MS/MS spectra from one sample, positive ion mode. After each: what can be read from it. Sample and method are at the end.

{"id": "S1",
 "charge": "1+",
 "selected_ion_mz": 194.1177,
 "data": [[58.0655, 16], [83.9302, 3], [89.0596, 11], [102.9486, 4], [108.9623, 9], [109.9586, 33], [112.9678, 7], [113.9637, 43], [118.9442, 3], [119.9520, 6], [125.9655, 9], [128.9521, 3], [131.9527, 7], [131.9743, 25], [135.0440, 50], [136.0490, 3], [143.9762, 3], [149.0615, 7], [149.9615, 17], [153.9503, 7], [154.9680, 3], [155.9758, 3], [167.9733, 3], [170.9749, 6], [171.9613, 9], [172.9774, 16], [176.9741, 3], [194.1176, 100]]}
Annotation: Best ion formula, uncertain: C11H16NO2+. Eluted at 4.1 min.

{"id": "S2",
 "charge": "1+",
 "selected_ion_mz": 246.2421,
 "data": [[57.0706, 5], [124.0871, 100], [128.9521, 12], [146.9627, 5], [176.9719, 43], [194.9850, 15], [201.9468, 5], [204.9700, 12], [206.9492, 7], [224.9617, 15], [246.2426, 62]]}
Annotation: Best ion formula, uncertain: C14H32NO2+. This scan alone may not settle the call. Eluted at 4.1 min.

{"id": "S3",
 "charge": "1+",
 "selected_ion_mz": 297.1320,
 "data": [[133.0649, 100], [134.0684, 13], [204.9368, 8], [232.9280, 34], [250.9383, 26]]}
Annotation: C15H21O6+; most likely C15H20O6 as [M+H]+. No structure assigned. (p = 0.85). Eluted at 4.1 min.
Peaks: 133.0649 = C9H9O+ (loss of C6H12O5)

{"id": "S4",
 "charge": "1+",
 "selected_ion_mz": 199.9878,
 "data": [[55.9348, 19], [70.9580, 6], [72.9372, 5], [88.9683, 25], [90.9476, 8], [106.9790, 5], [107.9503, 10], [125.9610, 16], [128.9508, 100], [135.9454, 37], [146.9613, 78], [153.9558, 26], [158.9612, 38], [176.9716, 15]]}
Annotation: Likely inorganic or metal-containing ion. (p = 0.80). Eluted at 4.2 min.

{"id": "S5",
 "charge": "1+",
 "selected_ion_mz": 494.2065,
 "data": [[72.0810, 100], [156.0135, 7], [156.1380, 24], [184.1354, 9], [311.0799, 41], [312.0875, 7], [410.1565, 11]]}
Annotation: Best ion formula, uncertain: C22H32N5O6S+. (p = 0.61). Eluted at 4.2 min.
Peaks: 72.0810 = C4H10N+; 156.1380 = C9H18NO+; 311.0799 = C12H15N4O4S+ (loss of C10H17NO2)
Ranked candidates for C22H31N5O6S [M+H]+: 0.16 COc1cc(NS(=O)(=O)c2ccc(NC(=O)C(NC(=O)CC(C)C)C(C)C)cc2)nc(OC)n1 (in silico); 0.84 something else

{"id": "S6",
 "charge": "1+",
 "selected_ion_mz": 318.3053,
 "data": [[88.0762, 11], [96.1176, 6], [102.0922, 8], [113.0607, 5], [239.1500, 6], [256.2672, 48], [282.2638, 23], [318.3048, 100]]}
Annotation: Not annotated. Eluted at 4.2 min.

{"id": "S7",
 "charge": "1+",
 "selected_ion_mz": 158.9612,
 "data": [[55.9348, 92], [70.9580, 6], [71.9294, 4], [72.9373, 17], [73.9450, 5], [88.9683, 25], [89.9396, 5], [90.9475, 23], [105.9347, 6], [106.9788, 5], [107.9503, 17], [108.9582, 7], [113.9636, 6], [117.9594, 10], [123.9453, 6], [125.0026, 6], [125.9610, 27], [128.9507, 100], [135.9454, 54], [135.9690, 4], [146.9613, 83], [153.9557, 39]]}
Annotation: Likely inorganic or metal-containing ion. (p = 0.80). Eluted at 4.2 min.

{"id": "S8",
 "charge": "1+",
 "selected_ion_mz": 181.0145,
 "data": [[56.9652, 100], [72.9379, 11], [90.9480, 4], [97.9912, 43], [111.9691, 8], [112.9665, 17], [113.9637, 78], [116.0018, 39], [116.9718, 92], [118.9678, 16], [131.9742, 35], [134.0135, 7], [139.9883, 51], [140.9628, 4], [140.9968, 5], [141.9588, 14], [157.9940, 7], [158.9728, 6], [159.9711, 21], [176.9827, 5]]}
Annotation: Likely inorganic or metal-containing ion. (p = 0.80). Eluted at 4.2 min.

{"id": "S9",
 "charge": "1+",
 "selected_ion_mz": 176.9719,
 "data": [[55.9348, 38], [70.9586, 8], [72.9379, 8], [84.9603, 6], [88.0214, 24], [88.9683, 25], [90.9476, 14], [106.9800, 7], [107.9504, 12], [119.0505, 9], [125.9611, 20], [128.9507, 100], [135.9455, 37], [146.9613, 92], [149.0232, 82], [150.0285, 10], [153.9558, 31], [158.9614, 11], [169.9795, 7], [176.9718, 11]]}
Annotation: Likely inorganic or metal-containing ion. (p = 0.80). Eluted at 4.2 min.

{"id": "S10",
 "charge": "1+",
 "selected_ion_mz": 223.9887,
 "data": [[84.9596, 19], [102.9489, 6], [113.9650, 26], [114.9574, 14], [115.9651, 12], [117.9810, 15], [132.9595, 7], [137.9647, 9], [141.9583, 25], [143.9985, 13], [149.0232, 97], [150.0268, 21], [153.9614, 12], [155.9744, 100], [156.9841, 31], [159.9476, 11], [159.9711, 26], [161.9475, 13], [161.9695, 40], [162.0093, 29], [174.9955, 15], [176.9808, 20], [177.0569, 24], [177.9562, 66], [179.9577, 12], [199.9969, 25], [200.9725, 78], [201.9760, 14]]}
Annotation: Likely inorganic or metal-containing ion. (p = 0.80). Eluted at 4.2 min.

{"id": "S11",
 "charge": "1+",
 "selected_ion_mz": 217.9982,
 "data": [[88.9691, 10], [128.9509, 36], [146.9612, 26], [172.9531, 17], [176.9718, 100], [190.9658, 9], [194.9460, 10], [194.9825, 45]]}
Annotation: Likely inorganic or metal-containing ion. (p = 0.80). Eluted at 4.2 min.

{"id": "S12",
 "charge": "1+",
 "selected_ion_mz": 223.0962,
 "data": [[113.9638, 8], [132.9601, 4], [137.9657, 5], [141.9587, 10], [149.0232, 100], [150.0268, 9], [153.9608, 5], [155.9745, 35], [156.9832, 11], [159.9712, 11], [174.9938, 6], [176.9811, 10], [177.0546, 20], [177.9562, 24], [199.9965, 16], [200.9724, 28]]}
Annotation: Diethyl phthalate, CCOC(=O)c1ccccc1C(=O)OCC; C12H14O4, [M+H]+. No standard was run. Some main peaks are unassigned, so the spectrum may be mixed. Eluted at 4.2 min.

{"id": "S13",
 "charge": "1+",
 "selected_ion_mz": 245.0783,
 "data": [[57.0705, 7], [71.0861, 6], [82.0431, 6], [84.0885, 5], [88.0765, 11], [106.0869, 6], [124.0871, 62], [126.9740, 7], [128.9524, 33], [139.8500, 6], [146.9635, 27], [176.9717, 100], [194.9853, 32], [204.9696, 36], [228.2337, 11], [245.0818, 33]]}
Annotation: Ion formula C12H14NaO4+; adduct and structure open. Another ion of the same compound would help confirm this. Some main peaks are unassigned, so the spectrum may be mixed. Eluted at 4.2 min.

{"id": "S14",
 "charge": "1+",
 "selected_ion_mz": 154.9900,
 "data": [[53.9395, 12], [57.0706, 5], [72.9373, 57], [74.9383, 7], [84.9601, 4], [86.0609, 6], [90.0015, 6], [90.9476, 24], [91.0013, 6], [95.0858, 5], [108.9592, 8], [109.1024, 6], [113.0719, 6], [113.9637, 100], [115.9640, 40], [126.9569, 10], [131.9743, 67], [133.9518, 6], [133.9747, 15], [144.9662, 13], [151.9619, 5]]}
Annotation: Likely inorganic or metal-containing ion. (p = 0.80). Eluted at 4.3 min.

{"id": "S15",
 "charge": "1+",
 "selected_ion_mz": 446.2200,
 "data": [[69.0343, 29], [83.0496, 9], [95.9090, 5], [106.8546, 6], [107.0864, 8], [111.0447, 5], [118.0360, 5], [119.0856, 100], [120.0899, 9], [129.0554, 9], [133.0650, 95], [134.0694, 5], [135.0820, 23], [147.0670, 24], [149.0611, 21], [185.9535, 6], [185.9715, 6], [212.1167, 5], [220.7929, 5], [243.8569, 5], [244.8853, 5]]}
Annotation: Unassigned. Eluted at 4.3 min.

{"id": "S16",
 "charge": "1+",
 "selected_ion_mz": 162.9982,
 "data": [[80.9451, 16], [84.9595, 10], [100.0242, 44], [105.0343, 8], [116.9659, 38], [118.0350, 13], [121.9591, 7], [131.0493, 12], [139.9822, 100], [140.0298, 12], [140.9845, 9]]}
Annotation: Likely inorganic or metal-containing ion. (p = 0.80). Eluted at 4.3 min.

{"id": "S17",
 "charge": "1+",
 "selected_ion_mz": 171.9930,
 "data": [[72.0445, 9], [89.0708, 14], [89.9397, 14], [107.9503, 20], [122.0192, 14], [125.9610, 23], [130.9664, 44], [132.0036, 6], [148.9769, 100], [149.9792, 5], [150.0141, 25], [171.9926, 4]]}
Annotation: Likely inorganic or metal-containing ion. (p = 0.80). Eluted at 4.3 min.

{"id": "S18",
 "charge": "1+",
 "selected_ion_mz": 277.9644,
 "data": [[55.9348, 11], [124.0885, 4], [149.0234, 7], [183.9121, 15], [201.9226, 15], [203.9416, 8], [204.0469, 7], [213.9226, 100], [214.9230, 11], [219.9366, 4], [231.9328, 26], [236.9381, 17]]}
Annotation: Likely inorganic or metal-containing ion. (p = 0.80). Eluted at 4.3 min.

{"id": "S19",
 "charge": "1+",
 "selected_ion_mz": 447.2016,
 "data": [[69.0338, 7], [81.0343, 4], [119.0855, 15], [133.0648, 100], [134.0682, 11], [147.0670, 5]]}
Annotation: C24H31O8+; most likely C24H30O8 as [M+H]+. No structure assigned. Class: Benzene and substituted derivatives. (p = 0.89). Eluted at 4.3 min.
Peaks: 69.0338 = C4H5O+; 81.0343 = C5H5O+; 119.0855 = C9H11+; 133.0648 = C9H9O+

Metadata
Mass spectrometer: Q Exactive
Study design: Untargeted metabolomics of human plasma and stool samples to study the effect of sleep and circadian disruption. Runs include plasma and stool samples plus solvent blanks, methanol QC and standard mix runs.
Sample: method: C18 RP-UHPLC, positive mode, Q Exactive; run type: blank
Dataset: ONR HumanStudy
Keywords: Sleep
